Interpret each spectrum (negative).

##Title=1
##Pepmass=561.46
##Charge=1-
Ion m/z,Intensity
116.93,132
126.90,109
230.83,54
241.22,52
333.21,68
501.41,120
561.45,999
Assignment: Tentative composition C35H61O5-. This ion alone may not settle the call. Eluted at 10.0 min.

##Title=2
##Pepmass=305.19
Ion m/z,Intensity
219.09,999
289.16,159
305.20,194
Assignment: Tentative composition C15H29O6-. A better scan would help confirm this. Eluted at 10.8 min.

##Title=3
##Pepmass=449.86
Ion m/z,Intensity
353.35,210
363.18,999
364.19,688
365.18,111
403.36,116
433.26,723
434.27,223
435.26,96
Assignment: Reads as multiply charged ion. This ion alone may not settle the call. The spectrum may be mixed. Eluted at 11.3 min.

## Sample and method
Sample origin: Asparagopsis taxiformis
Acquired on: Bruker timsTOF
Material: gametophyte thalli
Time: Summer
Sampling year: 2023
This injection: chromatography: Reversed phase; Phenomenex Kinetex C18 (50 x 2.1mm,1.7um); month: 6; site: Shikmona
Title: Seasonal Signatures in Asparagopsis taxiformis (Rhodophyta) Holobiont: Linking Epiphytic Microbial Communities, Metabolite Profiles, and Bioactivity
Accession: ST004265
